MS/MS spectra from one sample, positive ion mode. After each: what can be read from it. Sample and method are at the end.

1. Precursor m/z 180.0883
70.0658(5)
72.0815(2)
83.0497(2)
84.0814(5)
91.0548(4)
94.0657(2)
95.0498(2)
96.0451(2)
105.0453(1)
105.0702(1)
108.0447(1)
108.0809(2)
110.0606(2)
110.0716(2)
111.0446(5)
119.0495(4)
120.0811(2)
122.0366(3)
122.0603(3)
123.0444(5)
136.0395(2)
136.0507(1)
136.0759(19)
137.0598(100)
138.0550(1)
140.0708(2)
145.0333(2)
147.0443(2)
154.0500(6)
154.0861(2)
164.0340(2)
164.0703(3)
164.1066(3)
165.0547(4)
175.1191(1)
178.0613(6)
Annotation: Tentative composition C7H10N5O+. A better scan would help confirm this. Elutes at 7.6 min.

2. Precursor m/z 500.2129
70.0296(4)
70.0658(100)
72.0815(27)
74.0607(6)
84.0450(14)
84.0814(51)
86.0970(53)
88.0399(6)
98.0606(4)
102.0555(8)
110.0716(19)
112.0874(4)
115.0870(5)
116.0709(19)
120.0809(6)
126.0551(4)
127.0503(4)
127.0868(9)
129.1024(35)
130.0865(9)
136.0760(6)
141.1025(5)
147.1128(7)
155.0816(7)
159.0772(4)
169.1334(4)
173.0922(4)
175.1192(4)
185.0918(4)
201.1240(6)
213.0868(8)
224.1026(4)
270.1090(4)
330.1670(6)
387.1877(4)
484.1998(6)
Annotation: Low-mass fragments fit 155.0816 C7H11N2O2+, 147.1128 C6H15N2O2+, 141.1025 C7H13N2O+, 136.0760 C8H10NO+, 130.0865 C6H12NO2+, 129.1024 C6H13N2O+, 127.0868 C6H11N2O+, 120.0809 C8H10N+, 116.0709 C5H10NO2+, 115.0870 C5H11N2O+, 110.0716 C5H8N3+, 102.0555 C4H8NO2+, 88.0399 C3H6NO2+, 86.0970 C5H12N+, 84.0814 C5H10N+, 84.0450 C4H6NO+, 74.0607 C3H8NO+, 72.0815 C4H10N+, 70.0658 C4H8N+. Possible markers: 110.0716 (histidine immonium), 86.0970 (leucine or isoleucine immonium), 84.0814 (lysine or pipecolate immonium). Elutes at 7.6 min.

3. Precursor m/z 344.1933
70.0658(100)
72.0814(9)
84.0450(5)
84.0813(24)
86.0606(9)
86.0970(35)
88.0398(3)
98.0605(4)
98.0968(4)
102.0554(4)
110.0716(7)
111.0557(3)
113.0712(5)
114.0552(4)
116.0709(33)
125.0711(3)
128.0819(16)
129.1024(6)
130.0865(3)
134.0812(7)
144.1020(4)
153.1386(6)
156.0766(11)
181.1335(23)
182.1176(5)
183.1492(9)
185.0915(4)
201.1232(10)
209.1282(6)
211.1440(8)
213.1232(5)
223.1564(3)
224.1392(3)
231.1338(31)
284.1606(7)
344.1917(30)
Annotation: Low-mass fragments fit 156.0766 C6H10N3O2+, 153.1386 C9H17N2+, 134.0812 C5H12NO3+, 129.1024 C6H13N2O+, 128.0819 C5H10N3O+, 116.0709 C5H10NO2+, 110.0716 C5H8N3+, 86.0970 C5H12N+, 86.0606 C4H8NO+, 84.0813 C5H10N+, 72.0814 C4H10N+, 70.0658 C4H8N+. Possible markers: 86.0970 (leucine or isoleucine immonium), 84.0813 (lysine or pipecolate immonium), 70.0658 (proline immonium). Formula candidates: C14H26N5O5+, score 0.18. Elutes at 7.7 min.

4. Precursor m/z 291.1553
70.0658(81) [C4H8N+]
72.0815(40) [C4H10N+]
82.0657(9) [C5H8N+]
83.0609(15) [C4H7N2+]
84.0450(12) [C4H6NO+]
84.0814(100) [C5H10N+]
85.0290(56) [C4H5O2+]
86.0970(53) [C5H12N+]
91.0547(10) [C7H7+]
97.0289(23) [C5H5O2+]
103.0394(32) [C4H7O3+]
110.0717(23)
114.0553(12) [C5H8NO2+]
116.0709(37) [C5H10NO2+]
119.0494(11) [C8H7O+]
120.0810(17) [C8H10N+]
122.0714(15)
123.0443(16) [C7H7O2+]
127.0392(23) [C6H7O3+]
129.0658(11) [C5H9N2O2+]
129.1024(31) [C6H13N2O+]
130.0868(10) [C6H12NO2+]
134.0707(8)
136.0758(16) [C8H10NO+]
147.0442(12) [C9H7O2+]
156.0770(8)
158.0963(9) [C11H12N+]
164.0819(28)
184.0757(16)
189.0746(12)
201.1025(46) [C12H13N2O+]
207.1126(10) [C11H15N2O2+]
229.1482(8)
247.1076(80)
275.1385(9)
276.0315(8)
Annotation: Tentative composition C12H23N2O6+. Confidence 0.69. Elutes at 7.7 min.

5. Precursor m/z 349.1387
70.0658(80) [C4H8N+]
72.0815(38) [C4H10N+]
84.0450(20) [C4H6NO+]
84.0814(100) [C5H10N+]
85.0290(13) [C4H5O2+]
86.0970(59) [C5H12N+]
87.1003(12)
110.0717(29)
115.0870(22) [C5H11N2O+]
116.0709(31) [C5H10NO2+]
120.0810(27) [C8H10N+]
129.1025(31) [C6H13N2O+]
130.0653(31) [C9H8N+]
130.0863(17) [C6H12NO2+]
132.0809(15) [C9H10N+]
144.0808(37) [C10H10N+]
146.0601(51) [C9H8NO+]
156.0808(37) [C11H10N+]
159.0915(14) [C10H11N2+]
168.0807(20) [C12H10N+]
170.0600(14) [C11H8NO+]
181.0972(33) [C9H13N2O2+]
183.0919(16) [C12H11N2+]
188.0707(69) [C11H10NO2+]
190.0979(14)
202.1266(14)
205.0973(13) [C11H13N2O2+]
206.1287(29)
229.0974(61) [C13H13N2O2+]
234.1234(17)
258.1125(13) [C15H16NO3+]
276.1234(13) [C15H18NO4+]
331.1311(17)
331.2071(17)
332.1129(31) [C17H18NO6+]
349.1434(28) [C17H21N2O6+ precursor]
Annotation: Tentative composition C17H21N2O6+. A better scan would help confirm this. Confidence 0.64. Elutes at 7.7 min.

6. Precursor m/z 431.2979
70.0658(11) [C4H8N+]
72.0814(100) [C4H10N+]
74.0606(1)
82.0656(11) [C5H8N+]
84.0448(1)
84.0813(7) [C5H10N+]
86.0969(50) [C5H12N+]
97.0763(2)
98.0842(7)
99.0920(54) [C5H11N2+]
100.0760(15) [C5H10NO+]
110.0714(1)
115.0502(1)
116.0707(15) [C5H10NO2+]
124.0870(3)
125.0710(1)
128.1070(17) [C7H14NO+]
129.1022(4) [C6H13N2O+]
139.0865(2)
141.1133(10) [C6H13N4+]
142.0973(9) [C6H12N3O+]
153.1385(5) [C9H17N2+]
156.1017(4) [C8H14NO2+]
157.0607(3)
175.0712(1)
181.1333(6) [C10H17N2O+]
198.1599(7) [C10H20N3O+]
203.0659(3)
223.1550(4)
229.1544(3)
255.1701(4)
316.1499(2)
353.2543(12) [C18H33N4O3+]
395.2761(34) [C19H35N6O3+]
413.2866(48) [C19H37N6O4+]
431.2976(10) [C19H39N6O5+ precursor]
Annotation: Tentative composition C19H39N6O5+. This ion alone may not settle the call. Confidence 0.85. Elutes at 7.7 min.

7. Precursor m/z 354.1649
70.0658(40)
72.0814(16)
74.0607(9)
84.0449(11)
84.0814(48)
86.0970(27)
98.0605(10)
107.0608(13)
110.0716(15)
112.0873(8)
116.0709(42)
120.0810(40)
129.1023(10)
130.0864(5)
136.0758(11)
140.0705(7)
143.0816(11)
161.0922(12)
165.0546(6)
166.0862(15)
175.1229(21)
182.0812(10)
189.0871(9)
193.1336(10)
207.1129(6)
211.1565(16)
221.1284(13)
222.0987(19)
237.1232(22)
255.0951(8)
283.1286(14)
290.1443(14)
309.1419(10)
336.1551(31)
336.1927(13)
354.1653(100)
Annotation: Mass differences fit H2O to 336.1551. Low-mass fragments fit 161.0922 C6H13N2O3+, 143.0816 C6H11N2O2+, 140.0705 C7H10NO2+, 136.0758 C8H10NO+, 130.0864 C6H12NO2+, 129.1023 C6H13N2O+, 120.0810 C8H10N+, 116.0709 C5H10NO2+, 112.0873 C5H10N3+, 110.0716 C5H8N3+, 107.0608 C6H7N2+, 98.0605 C5H8NO+, 86.0970 C5H12N+, 84.0814 C5H10N+, 84.0449 C4H6NO+, 74.0607 C3H8NO+, 72.0814 C4H10N+, 70.0658 C4H8N+. Possible markers: 136.0758 (tyrosine immonium), 120.0810 (phenylalanine immonium), 110.0716 (histidine immonium). Formula candidates: C16H24N3O6+, score 0.29. Elutes at 7.7 min.

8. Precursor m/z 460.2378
70.0295(7) [C3H4NO+]
70.0659(86) [C4H8N+]
71.0692(6)
72.0815(51) [C4H10N+]
74.0608(9) [C3H8NO+]
84.0450(22) [C4H6NO+]
84.0814(100) [C5H10N+]
85.0846(5)
86.0970(78) [C5H12N+]
87.1003(6)
88.0399(9) [C3H6NO2+]
102.0554(15) [C4H8NO2+]
110.0716(23) [C5H8N3+]
112.0871(6) [C5H10N3+]
115.0868(5) [C5H11N2O+]
116.0709(27) [C5H10NO2+]
120.0810(10) [C8H10N+]
129.1024(74) [C6H13N2O+]
130.0502(7) [C5H8NO3+]
130.0864(10) [C6H12NO2+]
133.0610(6) [C4H9N2O3+]
136.0757(6) [C8H10NO+]
141.1027(8) [C7H13N2O+]
147.0765(7) [C5H11N2O3+]
147.1126(6) [C6H15N2O2+]
156.0767(6) [C6H10N3O2+]
159.0919(7) [C10H11N2+]
175.1195(7) [C6H15N4O2+]
201.1237(16) [C9H17N2O3+]
202.0975(5) [C11H12N3O+]
220.1084(6) [C11H14N3O2+]
229.1181(8) [C10H17N2O4+]
298.1768(6) [C14H24N3O4+]
442.2260(6)
442.2853(7)
460.2430(37) [C19H34N5O8+ precursor]
Annotation: Likely formula C19H33N5O8 ([M+H]+, ion C19H34N5O8+). Confidence 0.89. Elutes at 7.7 min.

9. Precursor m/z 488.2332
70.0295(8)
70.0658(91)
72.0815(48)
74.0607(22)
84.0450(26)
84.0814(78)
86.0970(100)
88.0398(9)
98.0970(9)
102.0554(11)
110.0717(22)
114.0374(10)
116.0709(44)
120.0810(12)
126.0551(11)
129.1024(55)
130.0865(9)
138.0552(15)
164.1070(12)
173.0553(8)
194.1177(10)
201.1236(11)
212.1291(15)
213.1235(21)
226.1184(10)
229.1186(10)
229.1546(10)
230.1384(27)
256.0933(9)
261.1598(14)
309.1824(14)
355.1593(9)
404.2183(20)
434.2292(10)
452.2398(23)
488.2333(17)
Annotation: Low-mass fragments fit 164.1070 C10H14NO+, 138.0552 C7H8NO2+, 130.0865 C6H12NO2+, 129.1024 C6H13N2O+, 126.0551 C6H8NO2+, 120.0810 C8H10N+, 116.0709 C5H10NO2+, 110.0717 C5H8N3+, 102.0554 C4H8NO2+, 98.0970 C6H12N+, 88.0398 C3H6NO2+, 86.0970 C5H12N+, 84.0814 C5H10N+, 84.0450 C4H6NO+, 74.0607 C3H8NO+, 72.0815 C4H10N+, 70.0658 C4H8N+, 70.0295 C3H4NO+. Possible markers: 110.0717 (histidine immonium), 86.0970 (leucine or isoleucine immonium), 84.0814 (lysine or pipecolate immonium). Elutes at 7.7 min.

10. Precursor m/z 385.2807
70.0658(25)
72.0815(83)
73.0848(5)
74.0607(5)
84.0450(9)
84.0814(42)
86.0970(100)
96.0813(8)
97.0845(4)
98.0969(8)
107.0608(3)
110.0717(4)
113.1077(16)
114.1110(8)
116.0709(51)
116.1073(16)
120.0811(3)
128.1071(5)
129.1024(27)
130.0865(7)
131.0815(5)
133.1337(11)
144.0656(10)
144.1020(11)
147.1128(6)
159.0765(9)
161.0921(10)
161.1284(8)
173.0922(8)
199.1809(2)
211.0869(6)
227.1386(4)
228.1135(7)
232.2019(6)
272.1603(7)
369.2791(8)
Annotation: Formula candidates: C19H37N4O4+, score 0.52. If right, neutral C19H36N4O4, [M+H]+. Under C19H37N4O4+: peaks explained: 272.1603 C12H22N3O4+, 232.2019 C11H26N3O2+, 211.0869 C13H11N2O+, 173.0922 C7H13N2O3+, 161.1284 C7H17N2O2+, 161.0921 C6H13N2O3+, 159.0765 C6H11N2O3+, 147.1128 C6H15N2O2+, 144.1020 C7H14NO2+, 144.0656 C6H10NO3+, 133.1337 C6H17N2O+, 131.0815 C5H11N2O2+, 130.0865 C6H12NO2+, 129.1024 C6H13N2O+, 128.1071 C7H14NO+, 116.1073 C6H14NO+, 116.0709 C5H10NO2+, 113.1077 C6H13N2+, 110.0717 C5H8N3+, 98.0969 C6H12N+, 96.0813 C6H10N+, 86.0970 C5H12N+, 84.0814 C5H10N+, 84.0450 C4H6NO+, 74.0607 C3H8NO+, 72.0815 C4H10N+, 70.0658 C4H8N+. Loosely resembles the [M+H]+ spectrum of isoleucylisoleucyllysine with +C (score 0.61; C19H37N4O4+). Elutes at 7.7 min.

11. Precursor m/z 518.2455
70.0294(5) [C3H4NO+]
70.0659(32) [C4H8N+]
72.0815(100) [C4H10N+]
84.0450(12) [C4H6NO+]
84.0814(29) [C5H10N+]
86.0970(59) [C5H12N+]
88.0399(12) [C3H6NO2+]
101.0714(4) [C4H9N2O+]
102.0556(5) [C4H8NO2+]
110.0716(11) [C5H8N3+]
116.0710(10) [C5H10NO2+]
120.0807(4) [C8H10N+]
127.0504(12) [C5H7N2O2+]
129.1025(22) [C6H13N2O+]
130.0868(5) [C6H12NO2+]
132.1021(13) [C6H14NO2+]
136.0759(4) [C8H10NO+]
141.1021(6) [C7H13N2O+]
145.0608(5) [C5H9N2O3+]
156.0768(6) [C6H10N3O2+]
157.0972(15) [C7H13N2O2+]
169.0975(4) [C8H13N2O2+]
173.0560(11) [C6H9N2O4+]
185.0559(15) [C7H9N2O4+]
187.1079(6) [C8H15N2O3+]
201.1236(14) [C9H17N2O3+]
203.0661(6) [C7H11N2O5+]
229.1184(5) [C10H17N2O4+]
231.0612(14) [C8H11N2O6+]
247.1289(15) [C10H19N2O5+]
272.1243(19) [C11H18N3O5+]
288.0823(11) [C10H14N3O7+]
387.1509(20) [C15H23N4O8+]
401.1668(7) [C16H25N4O8+]
500.2315(4)
518.2432(22) [C21H36N5O10+ precursor]
Annotation: Tentative composition C21H36N5O10+. Confidence 0.55. Elutes at 7.8 min.

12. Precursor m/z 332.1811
70.0659(59) [C4H8N+]
72.0815(55) [C4H10N+]
73.0848(12)
74.0607(22) [C3H8NO+]
84.0450(19) [C4H6NO+]
84.0814(78) [C5H10N+]
86.0970(100) [C5H12N+]
87.1003(32)
88.0399(13) [C3H6NO2+]
98.0606(16) [C5H8NO+]
102.0554(10) [C4H8NO2+]
110.0717(17) [C5H8N3+]
112.1124(10) [C7H14N+]
116.0709(30) [C5H10NO2+]
118.0866(22) [C5H12NO2+]
119.0900(9)
120.0811(21) [C8H10N+]
129.1024(20) [C6H13N2O+]
130.0501(10) [C5H8NO3+]
130.0865(12) [C6H12NO2+]
132.1021(10) [C6H14NO2+]
144.0658(13) [C6H10NO3+]
173.1286(19) [C8H17N2O2+]
174.1320(20)
188.0705(12) [C11H10NO2+]
188.1476(14)
189.1237(10) [C8H17N2O3+]
190.1268(14)
198.0957(12)
201.1235(20) [C9H17N2O3+]
202.1267(23)
215.1028(10) [C9H15N2O4+]
216.1060(18)
216.1410(10)
220.1370(14)
234.0434(11)
Annotation: Tentative composition C14H26N3O6+. A better scan would help confirm this. Confidence 0.73. Elutes at 7.8 min.

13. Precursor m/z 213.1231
70.0659(44) [C4H8N+]
72.0815(66) [C4H10N+]
74.0607(27) [C3H8NO+]
82.0658(5) [C5H8N+]
84.0450(18) [C4H6NO+]
84.0814(24) [C5H10N+]
86.0608(5) [C4H8NO+]
86.0970(100) [C5H12N+]
88.0399(7) [C3H6NO2+]
91.0548(5) [C7H7+]
98.0971(5) [C6H12N+]
101.0714(18) [C4H9N2O+]
102.0555(8) [C4H8NO2+]
105.0702(4) [C8H9+]
106.0735(4)
107.0859(7) [C8H11+]
108.0816(5) [C7H10N+]
108.0897(17)
116.0709(22) [C5H10NO2+]
120.0810(5) [C8H10N+]
127.0873(7) [C6H11N2O+]
141.1024(7) [C7H13N2O+]
142.0867(6) [C7H12NO2+]
142.1228(11) [C8H16NO+]
149.0564(4)
151.0956(4)
152.1069(6) [C9H14NO+]
163.0540(33)
167.0815(9) [C8H11N2O2+]
169.0761(15)
169.0973(10) [C8H13N2O2+]
169.1333(14) [C9H17N2O+]
170.1174(5) [C9H16NO2+]
184.0591(12)
187.1081(10) [C8H15N2O3+]
187.1441(24)
Annotation: Likely formula C10H16N2O3 ([M+H]+, ion C10H17N2O3+). Confidence 0.73. Elutes at 7.8 min.

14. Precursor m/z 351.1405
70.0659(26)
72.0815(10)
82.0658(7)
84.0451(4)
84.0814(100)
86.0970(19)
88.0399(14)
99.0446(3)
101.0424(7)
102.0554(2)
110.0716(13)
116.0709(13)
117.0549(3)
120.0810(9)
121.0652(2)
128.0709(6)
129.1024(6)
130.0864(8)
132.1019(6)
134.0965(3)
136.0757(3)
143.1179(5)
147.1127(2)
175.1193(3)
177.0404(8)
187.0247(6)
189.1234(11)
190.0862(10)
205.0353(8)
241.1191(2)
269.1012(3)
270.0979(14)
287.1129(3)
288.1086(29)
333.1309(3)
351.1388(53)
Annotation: Low-mass fragments fit 132.1019 C6H14NO2+, 130.0864 C6H12NO2+, 129.1024 C6H13N2O+, 128.0709 C6H10NO2+, 120.0810 C8H10N+, 116.0709 C5H10NO2+, 110.0716 C5H8N3+, 88.0399 C3H6NO2+, 86.0970 C5H12N+, 84.0814 C5H10N+, 82.0658 C5H8N+, 72.0815 C4H10N+. Possible markers: 86.0970 (leucine or isoleucine immonium), 84.0814 (lysine or pipecolate immonium). Formula candidates: C13H23N2O9+, score 0.29. Elutes at 7.8 min.

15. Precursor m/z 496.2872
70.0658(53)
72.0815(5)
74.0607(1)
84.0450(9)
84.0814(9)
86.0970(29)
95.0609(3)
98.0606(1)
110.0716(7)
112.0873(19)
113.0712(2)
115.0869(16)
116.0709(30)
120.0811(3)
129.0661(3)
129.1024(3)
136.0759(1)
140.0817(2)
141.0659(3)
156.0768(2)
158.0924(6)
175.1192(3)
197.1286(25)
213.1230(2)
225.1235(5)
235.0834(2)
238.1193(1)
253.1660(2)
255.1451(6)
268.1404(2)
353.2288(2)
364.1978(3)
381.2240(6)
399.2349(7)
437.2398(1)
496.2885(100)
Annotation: Low-mass fragments fit 158.0924 C6H12N3O2+, 141.0659 C6H9N2O2+, 129.1024 C6H13N2O+, 129.0661 C5H9N2O2+, 120.0811 C8H10N+, 116.0709 C5H10NO2+, 115.0869 C5H11N2O+, 112.0873 C5H10N3+, 110.0716 C5H8N3+, 95.0609 C5H7N2+, 86.0970 C5H12N+, 84.0814 C5H10N+, 84.0450 C4H6NO+, 72.0815 C4H10N+, 70.0658 C4H8N+. Possible markers: 86.0970 (leucine or isoleucine immonium), 84.0814 (lysine or pipecolate immonium), 84.0450 (glutamate or glutamine fragment). Elutes at 7.8 min.

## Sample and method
Organism: Streptomyces cattleya
Mass spectrometer: Q Exactive
Extract: PBS
Medium: R5A
Genotype: wild type
Dataset: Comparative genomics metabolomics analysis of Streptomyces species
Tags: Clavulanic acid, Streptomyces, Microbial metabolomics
